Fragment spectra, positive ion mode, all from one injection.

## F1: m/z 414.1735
259.097, 34%
273.113, 32% (C16H17O4+)
287.091, 31% (C16H15O5+)
287.129, 30% (C17H19O4+)
301.108, 42% (C17H17O5+)
315.123, 37% (C18H19O5+)
319.082, 31% (C16H15O7+)
319.119, 56% (C17H19O6+)
333.134, 54% (C18H21O6+)
343.154, 31%
347.113, 44% (C18H19O7+)
351.145, 35% (C18H23O7+)
361.128, 59% (C19H21O7+)
361.166, 53%
365.124, 40% (C18H21O8+)
379.139, 100% (C19H23O8+)
379.177, 49%
397.152, 45% (C19H25O9+)
Call: Best ion formula, uncertain: C19H28NO9+. A better scan would help confirm this. Confidence 0.64. tR 3.6 min.

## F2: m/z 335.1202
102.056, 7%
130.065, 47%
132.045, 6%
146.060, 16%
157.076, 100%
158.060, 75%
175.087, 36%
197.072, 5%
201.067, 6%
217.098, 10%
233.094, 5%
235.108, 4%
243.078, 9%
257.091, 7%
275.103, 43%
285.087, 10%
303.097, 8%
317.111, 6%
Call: Reads as calcium adduct ion (CaC8H24N4O6Na+). Confidence 0.54. tR 3.6 min.

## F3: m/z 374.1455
219.102, 50% (C13H15O3+)
233.082, 39% (C13H13O4+)
247.097, 42% (C14H15O4+)
251.092, 39% (C13H15O5+)
261.113, 68% (C15H17O4+)
279.087, 52% (C14H15O6+)
279.123, 72% (C15H19O5+)
289.108, 35%
293.102, 40% (C15H17O6+)
293.139, 64%
307.082, 43% (C15H15O7+)
307.118, 58%
311.113, 48% (C15H19O7+)
321.133, 73%
325.092, 44% (C15H17O8+)
325.129, 45%
339.107, 56% (C16H19O8+)
339.144, 100%
Call: C16H24NO9+; most likely C16H20O9 as [M+NH4]+. No structure assigned. Confidence 0.96. tR 3.6 min.

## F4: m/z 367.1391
173.096, 35% (C12H13O+)
201.091, 43% (C13H13O2+)
215.107, 37% (C14H15O2+)
229.086, 37% (C14H13O3+)
243.102, 38% (C15H15O3+)
243.139, 28% (C16H19O2+)
257.116, 28%
271.099, 32% (C16H15O4+)
271.133, 31% (C17H19O3+)
275.129, 28% (C16H19O4+)
289.109, 50% (C16H17O5+)
303.161, 30%
317.140, 35%
331.156, 29%
335.116, 34% (C17H19O7+)
349.130, 51% (C18H21O7+)
349.166, 36%
367.138, 100% (precursor)
Call: Composition C18H23O8+; not identified further. A better scan would help confirm this. Confidence 0.93. tR 3.6 min.

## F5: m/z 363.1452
211.112, 20% (C15H15O+)
239.107, 17% (C16H15O2+)
257.116, 22%
271.103, 18%
271.134, 20% (C17H19O3+)
285.044, 18%
285.116, 23%
299.128, 21% (C18H19O4+)
299.165, 17%
303.131, 17%
317.141, 23% (C18H21O5+)
327.124, 21% (C19H19O5+)
327.155, 23%
331.125, 28%
345.100, 19%
345.136, 47% (C19H21O6+)
345.176, 21%
363.144, 100% (precursor)
Call: C19H23O7+; most likely C19H22O7 as [M+H]+. No structure assigned. Confidence 0.77. tR 3.6 min.
Ranked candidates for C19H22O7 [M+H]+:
  Nagilactone C, CC(C)c1oc(=O)cc2c1C(O)C1OC(=O)C3(C)C(O)C4OC4C2(C)C13: 0.19
  not listed: 0.81

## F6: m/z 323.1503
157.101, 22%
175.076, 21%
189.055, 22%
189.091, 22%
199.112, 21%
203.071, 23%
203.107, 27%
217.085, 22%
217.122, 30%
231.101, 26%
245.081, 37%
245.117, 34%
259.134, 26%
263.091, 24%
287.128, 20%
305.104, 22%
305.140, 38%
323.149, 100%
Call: Likely metal adduct ion. Confidence 0.58. tR 3.6 min.

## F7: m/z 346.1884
177.092, 21% (C11H13O2+)
191.107, 40%
193.086, 41%
197.081, 22% (C10H13O4+)
215.107, 21% (C14H15O2+)
219.102, 32% (C13H15O3+)
221.081, 25%
233.117, 31% (C14H17O3+)
239.092, 100%
251.091, 28% (C13H15O5+)
261.113, 27% (C15H17O4+)
271.118, 48% (C13H19O6+)
279.088, 22%
279.124, 41% (C15H19O5+)
293.139, 47% (C16H21O5+)
297.134, 24% (C15H21O6+)
311.113, 40%
311.150, 49% (C16H23O6+)
Call: C16H28NO7+; most likely C16H24O7 as [M+NH4]+. No structure assigned. Confidence 0.98. tR 3.6 min.

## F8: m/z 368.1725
215.106, 23% (C14H15O2+)
227.107, 29% (C15H15O2+)
231.102, 20% (C14H15O3+)
245.118, 38% (C15H17O3+)
259.133, 20% (C16H19O3+)
273.113, 46% (C16H17O4+)
287.128, 51% (C17H19O4+)
291.123, 26% (C16H19O5+)
305.139, 46% (C17H21O5+)
315.123, 48% (C18H19O5+)
315.160, 35%
319.119, 25% (C17H19O6+)
333.097, 30%
333.134, 100% (C18H21O6+)
333.170, 44%
336.111, 22%
351.144, 68% (C18H23O7+)
368.177, 24%
Call: Best ion formula, uncertain: C18H26NO7+. Another ion of the same compound would help confirm this. Confidence 0.60. tR 3.6 min.

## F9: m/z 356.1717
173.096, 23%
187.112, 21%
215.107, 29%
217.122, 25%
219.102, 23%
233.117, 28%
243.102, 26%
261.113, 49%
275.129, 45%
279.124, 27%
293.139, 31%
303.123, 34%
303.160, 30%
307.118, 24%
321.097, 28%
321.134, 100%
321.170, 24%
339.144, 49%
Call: Reads as calcium adduct ion (CaC13H32O8+). Confidence 0.91. tR 3.6 min.

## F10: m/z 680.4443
81.071, 9% (C6H9+)
87.045, 17% (C4H7O2+)
89.060, 100% (C4H9O2+)
99.081, 20% (C6H11O+)
113.097, 5% (C7H13O+)
131.071, 4% (C6H11O3+)
133.086, 75% (C6H13O3+)
143.107, 10% (C8H15O2+)
177.112, 16% (C8H17O4+)
187.133, 6% (C10H19O3+)
663.416, 6% (C30H63O15+)
Call: Tentatively OCCOCCOCCOCCOCCOCCOCCCCOCCOCCOCCOCCOCCOCCOCCO or a related isomer (C30H62O15, [M+NH4]+). Confidence 0.52. tR 3.6 min.
Ranked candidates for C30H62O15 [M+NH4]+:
  CCOCCOCCOCCOCCOCCOCCOCCOCCOCCOCCOCCOCCOCCOCCO: 0.30
  OCCOCCOCCOCCOCCOCCOCCCCOCCOCCOCCOCCOCCOCCOCCO: 0.17
  not listed: 0.53

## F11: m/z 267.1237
107.086, 33% (C8H11+)
119.086, 47% (C9H11+)
133.102, 37% (C10H13+)
147.081, 48% (C10H11O+)
161.096, 67% (C11H13O+)
165.091, 39% (C10H13O2+)
175.076, 32% (C11H11O2+)
175.112, 100% (C12H15O+)
189.091, 54% (C12H13O2+)
203.107, 42% (C13H15O2+)
203.143, 53%
207.065, 46% (C11H11O4+)
207.102, 49% (C12H15O3+)
221.117, 35% (C13H17O3+)
231.138, 58%
249.113, 48% (C14H17O4+)
249.149, 48%
267.123, 70% (precursor)
Call: C14H19O5+; most likely C14H18O5 as [M+H]+. No structure assigned. Confidence 0.85. tR 3.7 min.
Ranked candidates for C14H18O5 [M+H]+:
  CC1C(=O)OC2C(=O)C3(CCC(=O)O3)C(C)CCC12: 0.17
  not listed: 0.83

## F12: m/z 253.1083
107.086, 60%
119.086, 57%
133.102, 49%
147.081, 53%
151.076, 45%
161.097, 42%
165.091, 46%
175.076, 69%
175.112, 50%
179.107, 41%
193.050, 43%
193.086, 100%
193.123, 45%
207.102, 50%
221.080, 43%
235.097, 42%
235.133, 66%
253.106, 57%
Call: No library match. No formula scored well. Fragments with one fitting formula: 133.102 C10H13+, 119.086 C9H11+, 107.086 C8H11+. tR 3.7 min.

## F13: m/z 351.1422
173.096, 24% (C12H13O+)
185.097, 30% (C13H13O+)
199.112, 26% (C14H15O+)
213.091, 28% (C14H13O2+)
227.107, 27% (C15H15O2+)
231.102, 31% (C14H15O3+)
241.123, 22% (C16H17O2+)
245.118, 33% (C15H17O3+)
255.102, 22% (C16H15O3+)
259.096, 23% (C15H15O4+)
273.113, 42% (C16H17O4+)
287.129, 28% (C17H19O4+)
291.125, 28% (C16H19O5+)
305.141, 25% (C17H21O5+)
319.124, 32%
333.134, 46% (C18H21O6+)
333.171, 27%
351.143, 100% (precursor)
Call: C18H23O7+; most likely C18H22O7 as [M+H]+. No structure assigned. Confidence 0.87. tR 3.8 min.

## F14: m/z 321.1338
145.102, 23% (C11H13+)
173.096, 34% (C12H13O+)
187.112, 32% (C13H15O+)
201.091, 35% (C13H13O2+)
215.107, 36% (C14H15O2+)
229.086, 30% (C14H13O3+)
229.122, 31% (C15H17O2+)
233.117, 31% (C14H17O3+)
243.102, 36% (C15H15O3+)
243.139, 27% (C16H19O2+)
261.076, 28% (C14H13O5+)
261.111, 43%
261.149, 25%
275.129, 28% (C16H19O4+)
289.110, 25% (C16H17O5+)
303.124, 43% (C17H19O5+)
303.161, 40%
321.133, 100% (precursor)
Call: Best ion formula, uncertain: C17H21O6+. A better scan would help confirm this. Confidence 0.85. tR 3.9 min.

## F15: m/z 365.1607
99.045, 60% (C5H7O2+)
185.096, 23% (C13H13O+)
199.112, 21% (C14H15O+)
227.107, 29% (C15H15O2+)
241.122, 29% (C16H17O2+)
259.132, 23%
269.118, 26% (C17H17O3+)
273.113, 26% (C16H17O4+)
287.019, 81%
287.092, 24% (C16H15O5+)
287.129, 40% (C17H19O4+)
301.145, 27% (C18H21O4+)
305.031, 30%
319.155, 22% (C18H23O5+)
329.139, 22% (C19H21O5+)
347.040, 100%
347.150, 37% (C19H23O6+)
365.159, 73% (precursor)
Call: C19H25O7+; most likely C19H24O7 as [M+H]+. No structure assigned. A better scan would help confirm this. Confidence 0.78. tR 3.9 min.
Ranked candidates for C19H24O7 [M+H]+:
  Nagilactone B, CC(C)c1oc(=O)cc2c1C(O)C1OC(=O)C3(C)CC(O)C(O)C2(C)C13: 0.23
  abyssomicin 4, CC1CCC(=O)C2=C3OC4(C)C(C)CC3(OC2=O)C(C(O)CC1=O)C4O: 0.04
  CC1CC(=O)OC1C(C)(O)C=CC1=CC2=CC(=O)C(C)(O)C(O)C2CO1: 0.03
  not listed: 0.70

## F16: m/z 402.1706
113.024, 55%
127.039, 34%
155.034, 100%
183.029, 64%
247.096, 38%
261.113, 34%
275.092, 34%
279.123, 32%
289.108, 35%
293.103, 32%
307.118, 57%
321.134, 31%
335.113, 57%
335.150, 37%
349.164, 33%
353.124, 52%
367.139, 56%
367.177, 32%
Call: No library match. No formula scored well. Fragments with one fitting formula: 113.024 C5H5O3+. tR 3.9 min.

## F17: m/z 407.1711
161.097, 21% (C11H13O+)
173.096, 23% (C12H13O+)
177.091, 21% (C11H13O2+)
201.091, 22%
227.107, 29% (C15H15O2+)
241.086, 20% (C15H13O3+)
241.124, 21% (C16H17O2+)
255.103, 20% (C16H15O3+)
269.118, 23% (C17H17O3+)
283.133, 26% (C18H19O3+)
301.144, 25% (C18H21O4+)
311.129, 34% (C19H19O4+)
329.139, 33% (C19H21O5+)
357.134, 21% (C20H21O6+)
361.165, 20% (C20H25O6+)
371.189, 24%
389.159, 40% (C21H25O7+)
407.171, 100% (precursor)
Call: C21H27O8+; most likely C21H26O8 as [M+H]+. No structure assigned. Confidence 0.84. tR 3.9 min.
Ranked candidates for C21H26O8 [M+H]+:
  Ailantinol A, COC(=O)C(C)C1CC(=O)OC2CC3C(C)=CC(=O)C(O)C3(C)C3C(=O)OCC213: 0.26
  C=C1C(O)C2(O)OCC34C(CC5C(C)=CC(=O)C(O)C5(C)C23)OC(=O)C(OC)C14: 0.05
  not listed: 0.69

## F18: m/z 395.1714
107.086, 33% (C8H11+)
125.060, 29% (C7H9O2+)
135.081, 30% (C9H11O+)
161.096, 31% (C11H13O+)
173.096, 29% (C12H13O+)
175.076, 29% (C11H11O2+)
201.092, 29% (C13H13O2+)
215.107, 32% (C14H15O2+)
243.103, 34% (C15H15O3+)
257.116, 40%
271.134, 39% (C17H19O3+)
285.113, 37% (C17H17O4+)
299.129, 45% (C18H19O4+)
317.139, 54% (C18H21O5+)
345.134, 39% (C19H21O6+)
363.225, 100%
377.159, 41%
395.174, 76% (precursor)
Call: Best ion formula, uncertain: C20H27O8+. Confidence 0.60. tR 3.9 min.

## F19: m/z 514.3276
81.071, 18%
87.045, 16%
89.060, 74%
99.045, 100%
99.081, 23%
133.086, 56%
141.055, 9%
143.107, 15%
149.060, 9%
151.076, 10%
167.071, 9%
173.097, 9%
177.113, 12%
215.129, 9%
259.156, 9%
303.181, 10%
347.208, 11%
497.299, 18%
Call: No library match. No formula scored well. Fragments with one fitting formula: 99.081 C6H11O+, 89.060 C4H9O2+, 87.045 C4H7O2+, 81.071 C6H9+. Often a marker: 89.060 (polyethylene glycol unit); isomers are possible. tR 4.0 min.

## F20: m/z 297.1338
149.096, 37% (C10H13O+)
159.081, 41% (C11H11O+)
163.076, 41% (C10H11O2+)
173.097, 40% (C12H13O+)
177.091, 100% (C11H13O2+)
191.071, 34% (C11H11O3+)
191.107, 67% (C12H15O2+)
201.091, 32% (C13H13O2+)
205.087, 74% (C12H13O3+)
205.123, 36% (C13H17O2+)
219.102, 93% (C13H15O3+)
223.096, 37%
233.117, 37% (C14H17O3+)
237.111, 66%
247.097, 41% (C14H15O4+)
265.108, 51% (C14H17O5+)
279.124, 52% (C15H19O5+)
297.134, 64% (precursor)
Call: C15H21O6+; most likely C15H20O6 as [M+H]+. No structure assigned. Confidence 0.81. tR 4.0 min.

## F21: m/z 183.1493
81.071, 12% (C6H9+)
83.050, 8% (C5H7O+)
85.066, 11% (C5H9O+)
95.050, 8% (C6H7O+)
95.086, 19% (C7H11+)
99.045, 10%
100.076, 62% (C5H10NO+)
105.071, 8% (C8H9+)
107.086, 7% (C8H11+)
109.065, 11% (C7H9O+)
109.102, 9% (C8H13+)
113.964, 9%
123.044, 12%
123.081, 32% (C8H11O+)
151.075, 12%
156.139, 100% (C9H18NO+)
165.091, 6%
183.150, 14% (precursor)
Call: C10H19N2O+; most likely C10H18N2O as [M+H]+. No structure assigned. Confidence 0.80. tR 4.0 min.

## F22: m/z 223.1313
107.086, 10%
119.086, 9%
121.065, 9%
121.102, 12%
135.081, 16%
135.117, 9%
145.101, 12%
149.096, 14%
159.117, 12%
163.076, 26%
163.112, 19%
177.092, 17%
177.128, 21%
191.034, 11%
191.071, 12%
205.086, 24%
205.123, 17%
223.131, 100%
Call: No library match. No formula scored well. Losses from the precursor: H2O to 205.123, CH2O2 to 177.128, C2H4O2 to 163.112, CH2O2 + H2O to 159.117. Fragments with one fitting formula: 159.117 C12H15+, 145.101 C11H13+, 135.117 C10H15+, 119.086 C9H11+. tR 4.0 min.

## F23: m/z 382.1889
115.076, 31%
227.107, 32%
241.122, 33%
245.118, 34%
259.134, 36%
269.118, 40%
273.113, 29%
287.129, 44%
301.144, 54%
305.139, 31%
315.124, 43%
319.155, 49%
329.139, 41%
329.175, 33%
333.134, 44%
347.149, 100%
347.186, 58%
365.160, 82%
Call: Reads as calcium adduct ion (CaC18H32NO5+). Confidence 0.68. tR 4.0 min.

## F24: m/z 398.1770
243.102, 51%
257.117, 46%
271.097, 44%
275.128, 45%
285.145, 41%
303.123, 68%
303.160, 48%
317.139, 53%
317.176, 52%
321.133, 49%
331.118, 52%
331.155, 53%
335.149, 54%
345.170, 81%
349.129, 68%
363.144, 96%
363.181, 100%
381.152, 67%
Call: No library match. No formula scored well. Losses from the precursor: NH3 to 381.152. tR 4.1 min.

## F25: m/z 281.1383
119.086, 26% (C9H11+)
133.101, 27% (C10H13+)
147.081, 25% (C10H11O+)
161.096, 34% (C11H13O+)
175.076, 39% (C11H11O2+)
175.112, 37% (C12H15O+)
189.091, 30% (C12H13O2+)
189.128, 25% (C13H17O+)
203.107, 46% (C13H15O2+)
203.143, 34% (C14H19O+)
217.122, 31% (C14H17O2+)
221.082, 32% (C12H13O4+)
221.117, 45% (C13H17O3+)
231.138, 100%
235.133, 26% (C14H19O3+)
263.128, 33% (C15H19O4+)
263.165, 26%
281.139, 41% (precursor)
Call: Composition C15H21O5+; not identified further. Confidence 1.00. tR 4.1 min.

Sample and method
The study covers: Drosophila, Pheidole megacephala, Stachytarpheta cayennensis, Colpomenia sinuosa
Mass spectrometer: Q Exactive
This injection: material: seawater dissolved organic matter; method: C18 reverse phase, positive mode, Q Exactive; extract: methanol (100%); latitude and longitude as deposited: 21.63 N, 158.04 W
Dataset: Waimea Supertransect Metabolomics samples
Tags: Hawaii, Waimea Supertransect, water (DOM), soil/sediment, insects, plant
